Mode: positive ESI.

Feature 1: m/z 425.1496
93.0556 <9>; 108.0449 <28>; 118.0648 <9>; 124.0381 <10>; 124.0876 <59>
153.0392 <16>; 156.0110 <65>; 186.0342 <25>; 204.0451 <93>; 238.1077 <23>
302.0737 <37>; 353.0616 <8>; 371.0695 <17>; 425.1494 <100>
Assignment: Tentative composition C18H25N4O6S+. Retention time: 156 s.
Annotated peaks: 93.0556 C3H9O3+; 108.0449 C6H6NO+; 118.0648 C8H8N+; 124.0381 C4H4N4O+•; 124.0876 C6H10N3+; 153.0392 C4H9O6+; 156.0110 C6H6NO2S+; 238.1077 C12H16NO4+; 302.0737 C15H14N2O3S+•; 425.1494 C18H25N4O6S+ precursor
Candidates for C18H24N4O6S [M+H]+, with the chance of each: Cc1cc(C)nc(NS(=O)(=O)c2ccc(NC3OC(C)C(O)C(O)C3O)cc2)n1 (in silico) 15%; other 85%

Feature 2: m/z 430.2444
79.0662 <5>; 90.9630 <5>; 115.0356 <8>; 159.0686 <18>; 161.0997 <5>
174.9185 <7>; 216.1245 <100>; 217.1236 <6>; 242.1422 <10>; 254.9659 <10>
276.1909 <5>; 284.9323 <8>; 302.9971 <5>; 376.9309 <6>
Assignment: Tentative composition C21H36NO8+. A better scan would help confirm this. Retention time: 206 s.
Annotated peaks: 159.0686 C10H9NO+•; 216.1245 C10H18NO4+; 217.1236 C14H17O2+

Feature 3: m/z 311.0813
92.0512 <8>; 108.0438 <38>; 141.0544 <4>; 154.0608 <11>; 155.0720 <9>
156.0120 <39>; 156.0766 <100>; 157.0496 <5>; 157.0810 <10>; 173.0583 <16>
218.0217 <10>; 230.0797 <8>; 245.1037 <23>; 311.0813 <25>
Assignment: Likely Sulfadimethoxine, COc1cc(NS(=O)(=O)c2ccc(N)cc2)nc(OC)n1 (C12H14N4O4S, [M+H]+). Class: Benzene and substituted derivatives. Retention time: 230 s.
Annotated peaks: 108.0438 C6H6NO+; 154.0608 C6H8N3O2+; 156.0120 C6H6NO2S+; 156.0766 C6H10N3O2+; 157.0496 C7H9O4+; 173.0583 C9H7N3O+•; 245.1037 C12H13N4O2+; 311.0813 C12H15N4O4S+ precursor
Candidates for C12H14N4O4S [M+H]+, with the chance of each: Sulfadimethoxine, COc1cc(NS(=O)(=O)c2ccc(N)cc2)nc(OC)n1 77%; sulphamoprine, COc1cc(OC)nc(NS(=O)(=O)c2ccc(N)cc2)n1 9%; Sulfadoxine, COc1ncnc(NS(=O)(=O)c2ccc(N)cc2)c1OC 5%; other 9%

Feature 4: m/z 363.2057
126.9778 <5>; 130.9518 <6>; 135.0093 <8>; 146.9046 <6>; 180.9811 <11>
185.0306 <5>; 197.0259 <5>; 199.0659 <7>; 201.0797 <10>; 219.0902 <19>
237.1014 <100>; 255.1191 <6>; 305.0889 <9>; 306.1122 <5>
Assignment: Tentative composition C23H27N2O2+. Retention time: 310 s.

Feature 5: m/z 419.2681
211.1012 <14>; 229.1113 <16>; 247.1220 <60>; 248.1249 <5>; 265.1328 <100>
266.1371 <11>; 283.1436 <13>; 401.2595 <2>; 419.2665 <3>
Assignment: Tentative formulas, best first: C19H39N4O4S+, score 0.11. Retention time: 366 s.

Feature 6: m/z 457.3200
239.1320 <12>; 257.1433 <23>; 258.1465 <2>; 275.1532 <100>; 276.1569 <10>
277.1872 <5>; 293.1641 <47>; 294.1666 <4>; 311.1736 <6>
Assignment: Tentative formulas, best first: C23H45N4O3S+, score 0.10. Retention time: 415 s.

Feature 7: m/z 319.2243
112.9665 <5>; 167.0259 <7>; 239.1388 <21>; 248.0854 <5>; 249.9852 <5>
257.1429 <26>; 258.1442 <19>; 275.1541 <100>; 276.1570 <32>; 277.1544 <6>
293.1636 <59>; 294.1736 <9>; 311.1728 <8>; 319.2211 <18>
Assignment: Tentative composition C18H32NaO3+. This ion alone may not settle the call. Some main peaks are unassigned, so the spectrum may be mixed. Retention time: 418 s.

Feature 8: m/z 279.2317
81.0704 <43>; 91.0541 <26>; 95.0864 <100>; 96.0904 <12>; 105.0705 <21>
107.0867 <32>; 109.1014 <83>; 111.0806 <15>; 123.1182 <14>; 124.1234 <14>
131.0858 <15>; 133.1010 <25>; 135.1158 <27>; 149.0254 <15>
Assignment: Likely the lipid FA 18:3 (C18H30O2, [M+H]+). Retention time: 462 s.
Annotated peaks: 81.0704 C6H9+; 91.0541 C7H7+; 95.0864 C7H11+; 105.0705 C8H9+; 107.0867 C8H11+; 109.1014 C8H13+; 111.0806 C7H11O+; 131.0858 C10H11+; 133.1010 C10H13+

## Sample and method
Species: Homo sapiens
Instrument: maXis
Clinical group: healthy
Method: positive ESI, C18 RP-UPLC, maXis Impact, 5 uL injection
Material: breast milk
Extract: methanol-water (4:1)
Keywords: breast milk, GNPS, SEED CMI
